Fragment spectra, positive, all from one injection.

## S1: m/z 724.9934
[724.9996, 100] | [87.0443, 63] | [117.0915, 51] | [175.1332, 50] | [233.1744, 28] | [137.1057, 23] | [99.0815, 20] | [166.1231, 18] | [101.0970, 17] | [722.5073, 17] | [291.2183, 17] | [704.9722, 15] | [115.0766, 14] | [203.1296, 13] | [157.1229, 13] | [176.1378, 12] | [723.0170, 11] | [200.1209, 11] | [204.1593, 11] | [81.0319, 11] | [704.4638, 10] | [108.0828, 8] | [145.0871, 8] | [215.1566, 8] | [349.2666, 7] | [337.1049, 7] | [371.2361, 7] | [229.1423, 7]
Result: Low-mass fragments fit 166.1231 C10H16NO+, 157.1229 C9H17O2+, 117.0915 C6H13O2+, 87.0443 C4H7O2+. No formula scored well. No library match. Eluted at 515 s.

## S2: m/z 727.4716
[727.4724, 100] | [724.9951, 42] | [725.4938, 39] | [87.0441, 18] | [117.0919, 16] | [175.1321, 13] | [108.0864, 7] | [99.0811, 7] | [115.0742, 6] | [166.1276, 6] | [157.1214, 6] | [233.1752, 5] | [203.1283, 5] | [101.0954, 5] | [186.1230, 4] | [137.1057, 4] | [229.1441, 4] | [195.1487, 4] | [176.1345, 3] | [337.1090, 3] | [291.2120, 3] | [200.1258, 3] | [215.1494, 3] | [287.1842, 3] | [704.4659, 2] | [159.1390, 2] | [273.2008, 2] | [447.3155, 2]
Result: Low-mass fragments fit 99.0811 C6H11O+, 87.0441 C4H7O2+. No formula scored well. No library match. Eluted at 515 s.

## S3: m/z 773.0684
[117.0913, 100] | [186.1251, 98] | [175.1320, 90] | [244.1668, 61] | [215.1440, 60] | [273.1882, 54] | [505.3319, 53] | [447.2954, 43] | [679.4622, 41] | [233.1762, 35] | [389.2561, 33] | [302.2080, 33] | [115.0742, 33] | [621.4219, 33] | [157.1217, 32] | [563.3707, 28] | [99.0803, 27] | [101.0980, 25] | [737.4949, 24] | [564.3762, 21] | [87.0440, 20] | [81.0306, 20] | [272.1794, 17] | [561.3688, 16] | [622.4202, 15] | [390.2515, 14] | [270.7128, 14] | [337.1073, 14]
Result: Low-mass fragments fit 117.0913 C6H13O2+, 99.0803 C6H11O+, 87.0440 C4H7O2+. No formula scored well. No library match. Eluted at 515 s.

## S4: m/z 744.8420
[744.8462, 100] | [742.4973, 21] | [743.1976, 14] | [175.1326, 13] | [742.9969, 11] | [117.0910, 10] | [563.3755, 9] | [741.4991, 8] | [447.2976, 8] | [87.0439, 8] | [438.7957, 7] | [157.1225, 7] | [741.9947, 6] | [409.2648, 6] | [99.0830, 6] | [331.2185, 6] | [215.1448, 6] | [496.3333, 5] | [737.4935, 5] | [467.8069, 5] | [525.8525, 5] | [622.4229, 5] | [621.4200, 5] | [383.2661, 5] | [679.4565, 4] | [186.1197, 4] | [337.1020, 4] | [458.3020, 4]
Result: Low-mass fragments fit 157.1225 C9H17O2+, 117.0910 C6H13O2+, 87.0439 C4H7O2+. No formula scored well. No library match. Eluted at 516 s.

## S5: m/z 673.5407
[355.2628, 100] (C24H35O2+) | [373.2732, 66] (C24H37O3+) | [309.2598, 24] | [356.2687, 22] | [337.2520, 21] (C24H33O+) | [655.5352, 21] | [374.2811, 18] (C24H38O3+•) | [637.5225, 14] | [656.5312, 12] | [357.2736, 11] | [283.2610, 9] | [638.5191, 8] | [147.1160, 7] (C11H15+) | [245.1520, 7] | [375.2823, 6] | [337.1075, 6] | [199.1503, 6] | [145.1004, 5] (C11H13+) | [671.4793, 5] | [669.9327, 5] | [310.2628, 4] | [309.2274, 4] (C15H33O6+) | [319.2463, 4] (C17H35O5+) | [163.1473, 4] | [670.9546, 4] | [133.1022, 4] | [247.2397, 3] | [215.1838, 3]
Result: The ion is C42H73O6+. This scan alone may not settle the call. Eluted at 518 s.

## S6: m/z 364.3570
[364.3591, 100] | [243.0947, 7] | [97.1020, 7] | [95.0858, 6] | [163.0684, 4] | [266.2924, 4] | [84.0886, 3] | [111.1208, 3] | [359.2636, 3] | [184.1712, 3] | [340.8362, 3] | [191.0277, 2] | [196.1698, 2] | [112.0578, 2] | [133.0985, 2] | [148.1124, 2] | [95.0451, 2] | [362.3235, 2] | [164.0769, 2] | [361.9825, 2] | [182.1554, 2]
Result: Tentative composition C24H46NO+. This scan alone may not settle the call. Eluted at 518 s.

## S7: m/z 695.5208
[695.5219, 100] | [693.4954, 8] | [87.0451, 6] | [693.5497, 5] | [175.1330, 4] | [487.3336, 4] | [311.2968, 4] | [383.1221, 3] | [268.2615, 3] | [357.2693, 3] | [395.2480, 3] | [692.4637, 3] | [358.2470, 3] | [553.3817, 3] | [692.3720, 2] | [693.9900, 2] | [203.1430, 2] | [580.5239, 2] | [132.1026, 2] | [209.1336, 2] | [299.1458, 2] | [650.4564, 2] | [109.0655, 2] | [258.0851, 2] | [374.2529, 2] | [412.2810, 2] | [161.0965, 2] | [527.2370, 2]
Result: The ion is C42H72NaO6+. Another ion of the same compound would help confirm this. Eluted at 518 s.

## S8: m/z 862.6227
[264.2690, 100] (C18H34N+) | [520.5048, 34] | [265.2693, 28] | [521.5153, 15] | [844.6124, 13] (C46H86NO12+) | [252.2679, 13] (C17H34N+) | [862.6340, 9] (C46H88NO13+ (precursor)) | [282.2799, 7] (C18H36NO+) | [845.6236, 7] | [117.0929, 7] | [695.5320, 6] (C37H75O11+) | [538.5231, 6] | [283.2806, 6] | [539.5237, 5] | [860.0751, 5] | [502.4995, 5] (C34H64NO+) | [266.2672, 4] | [858.6091, 4] | [521.4639, 4] | [859.5629, 4] | [860.9368, 4] | [244.1673, 4] | [860.5804, 3] | [522.5167, 3] | [175.1356, 3] | [860.6697, 3] | [490.4895, 3] | [253.8454, 3]
Result: A weak lead: Hex2Cer 34:1;O2, C46H87NO13, [M+H]+. Eluted at 520 s.

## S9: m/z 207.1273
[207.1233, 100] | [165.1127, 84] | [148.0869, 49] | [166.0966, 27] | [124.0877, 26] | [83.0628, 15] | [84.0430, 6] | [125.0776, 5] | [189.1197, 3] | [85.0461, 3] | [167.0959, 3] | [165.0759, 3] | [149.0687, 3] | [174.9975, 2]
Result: No formula scored well. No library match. Eluted at 520 s.

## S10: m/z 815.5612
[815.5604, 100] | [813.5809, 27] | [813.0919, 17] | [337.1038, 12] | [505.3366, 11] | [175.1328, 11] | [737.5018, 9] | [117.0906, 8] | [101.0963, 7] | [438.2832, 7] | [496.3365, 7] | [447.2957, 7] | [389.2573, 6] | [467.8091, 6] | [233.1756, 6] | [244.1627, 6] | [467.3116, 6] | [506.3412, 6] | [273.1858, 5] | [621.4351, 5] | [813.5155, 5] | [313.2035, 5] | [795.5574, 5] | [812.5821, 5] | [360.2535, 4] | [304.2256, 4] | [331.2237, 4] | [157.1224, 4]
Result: Tentative composition C42H82NNaO10P+. What was isolated is the M+1 isotope of that ion. Eluted at 521 s.

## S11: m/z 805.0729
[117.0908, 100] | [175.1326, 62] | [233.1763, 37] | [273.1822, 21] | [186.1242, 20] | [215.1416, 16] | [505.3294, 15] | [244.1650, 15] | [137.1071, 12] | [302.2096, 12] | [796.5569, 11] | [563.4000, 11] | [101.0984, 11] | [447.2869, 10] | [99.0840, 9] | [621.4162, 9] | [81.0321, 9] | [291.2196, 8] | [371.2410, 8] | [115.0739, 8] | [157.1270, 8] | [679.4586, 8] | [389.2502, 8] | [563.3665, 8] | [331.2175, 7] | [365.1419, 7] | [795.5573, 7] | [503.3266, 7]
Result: Low-mass fragments fit 137.1071 C8H13N2+, 117.0908 C6H13O2+. No formula scored well. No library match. Eluted at 522 s.

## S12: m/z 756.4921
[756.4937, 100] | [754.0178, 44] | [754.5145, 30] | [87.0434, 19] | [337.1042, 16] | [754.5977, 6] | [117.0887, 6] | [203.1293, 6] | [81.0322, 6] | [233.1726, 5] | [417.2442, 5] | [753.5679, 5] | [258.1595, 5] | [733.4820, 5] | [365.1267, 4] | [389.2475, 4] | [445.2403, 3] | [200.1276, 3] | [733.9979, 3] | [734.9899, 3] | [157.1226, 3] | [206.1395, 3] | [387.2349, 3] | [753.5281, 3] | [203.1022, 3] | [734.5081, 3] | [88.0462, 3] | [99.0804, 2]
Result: Low-mass fragments fit 157.1226 C9H17O2+, 99.0804 C6H11O+, 87.0434 C4H7O2+. No formula scored well. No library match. Eluted at 523 s.

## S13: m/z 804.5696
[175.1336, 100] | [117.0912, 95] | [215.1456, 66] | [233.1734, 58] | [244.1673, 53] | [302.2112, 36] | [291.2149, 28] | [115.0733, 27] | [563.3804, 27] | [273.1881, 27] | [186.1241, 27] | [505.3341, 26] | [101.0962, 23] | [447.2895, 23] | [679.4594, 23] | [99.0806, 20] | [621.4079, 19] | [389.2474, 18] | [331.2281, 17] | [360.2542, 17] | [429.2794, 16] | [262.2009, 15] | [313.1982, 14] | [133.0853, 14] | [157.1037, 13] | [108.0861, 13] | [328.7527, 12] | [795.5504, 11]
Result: Low-mass fragments fit 117.0912 C6H13O2+, 101.0962 C6H13O+, 99.0806 C6H11O+. No formula scored well. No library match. Eluted at 523 s.

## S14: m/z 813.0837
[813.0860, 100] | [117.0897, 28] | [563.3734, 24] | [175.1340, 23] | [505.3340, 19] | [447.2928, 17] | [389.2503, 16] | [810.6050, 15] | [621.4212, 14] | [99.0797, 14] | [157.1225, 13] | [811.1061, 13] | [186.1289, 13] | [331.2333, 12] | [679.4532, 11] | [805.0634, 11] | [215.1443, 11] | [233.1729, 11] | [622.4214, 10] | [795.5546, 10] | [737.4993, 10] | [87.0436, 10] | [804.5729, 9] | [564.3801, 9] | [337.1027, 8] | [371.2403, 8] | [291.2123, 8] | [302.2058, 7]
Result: Low-mass fragments fit 157.1225 C9H17O2+, 87.0436 C4H7O2+. No formula scored well. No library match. Eluted at 523 s.

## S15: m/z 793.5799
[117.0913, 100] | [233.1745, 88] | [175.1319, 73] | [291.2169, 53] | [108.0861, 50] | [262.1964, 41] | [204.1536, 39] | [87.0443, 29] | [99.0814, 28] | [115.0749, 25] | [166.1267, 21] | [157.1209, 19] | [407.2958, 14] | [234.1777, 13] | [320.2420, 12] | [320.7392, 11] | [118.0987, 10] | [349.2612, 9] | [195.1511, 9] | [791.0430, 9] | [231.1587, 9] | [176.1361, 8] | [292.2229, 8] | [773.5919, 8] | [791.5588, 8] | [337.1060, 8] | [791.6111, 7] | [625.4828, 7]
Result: Low-mass fragments fit 117.0913 C6H13O2+, 87.0443 C4H7O2+. No formula scored well. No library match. Eluted at 525 s.

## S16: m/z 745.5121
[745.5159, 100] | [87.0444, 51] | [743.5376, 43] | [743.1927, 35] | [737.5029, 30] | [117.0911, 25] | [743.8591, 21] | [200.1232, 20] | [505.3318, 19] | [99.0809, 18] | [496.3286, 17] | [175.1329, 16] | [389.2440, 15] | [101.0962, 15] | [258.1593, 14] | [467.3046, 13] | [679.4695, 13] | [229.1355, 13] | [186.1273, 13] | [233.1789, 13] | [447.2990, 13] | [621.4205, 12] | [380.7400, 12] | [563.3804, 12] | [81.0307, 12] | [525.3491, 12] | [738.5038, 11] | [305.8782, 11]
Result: Low-mass fragments fit 117.0911 C6H13O2+, 101.0962 C6H13O+, 99.0809 C6H11O+, 87.0444 C4H7O2+. No formula scored well. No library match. Eluted at 525 s.

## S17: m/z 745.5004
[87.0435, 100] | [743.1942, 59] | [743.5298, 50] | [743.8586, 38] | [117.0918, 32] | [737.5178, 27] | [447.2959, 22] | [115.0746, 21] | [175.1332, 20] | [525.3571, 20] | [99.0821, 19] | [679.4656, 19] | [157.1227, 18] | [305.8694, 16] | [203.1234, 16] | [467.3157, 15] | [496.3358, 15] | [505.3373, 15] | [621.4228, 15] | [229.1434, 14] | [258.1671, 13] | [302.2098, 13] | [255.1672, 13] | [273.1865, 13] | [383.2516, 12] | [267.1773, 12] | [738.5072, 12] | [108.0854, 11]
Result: Low-mass fragments fit 157.1227 C9H17O2+, 87.0435 C4H7O2+. No formula scored well. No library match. Eluted at 526 s.

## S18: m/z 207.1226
[207.1246, 100] (C10H15N4O+ (precursor)) | [165.1135, 60] (C8H13N4+) | [148.0870, 43] (C8H10N3+) | [124.0877, 16] | [83.0599, 16] (C4H7N2+) | [166.0987, 13] | [128.1419, 6] | [149.0914, 6] | [84.0460, 3] | [166.0754, 3] | [189.1031, 2] | [188.0651, 2] | [158.1174, 2]
Result: Ion C10H15N4O+, likely [M+H]+ of C10H14N4O; structure open. Eluted at 527 s.

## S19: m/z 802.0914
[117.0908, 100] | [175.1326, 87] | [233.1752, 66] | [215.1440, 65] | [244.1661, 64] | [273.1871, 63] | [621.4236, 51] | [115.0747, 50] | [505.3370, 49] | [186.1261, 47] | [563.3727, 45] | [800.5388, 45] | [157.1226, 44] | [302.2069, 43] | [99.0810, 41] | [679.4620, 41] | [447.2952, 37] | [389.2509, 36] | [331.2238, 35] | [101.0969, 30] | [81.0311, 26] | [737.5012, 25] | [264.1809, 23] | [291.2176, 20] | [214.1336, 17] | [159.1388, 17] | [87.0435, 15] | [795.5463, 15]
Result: Low-mass fragments fit 157.1226 C9H17O2+, 117.0908 C6H13O2+, 99.0810 C6H11O+, 87.0435 C4H7O2+. No formula scored well. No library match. Eluted at 528 s.

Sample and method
Organism: Homo sapiens
Mass spectrometer: maXis
Study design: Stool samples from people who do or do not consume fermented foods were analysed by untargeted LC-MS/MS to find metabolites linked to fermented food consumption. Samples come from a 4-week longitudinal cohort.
Sample metadata: material: feces
Study: Danone fermentation study
Accession: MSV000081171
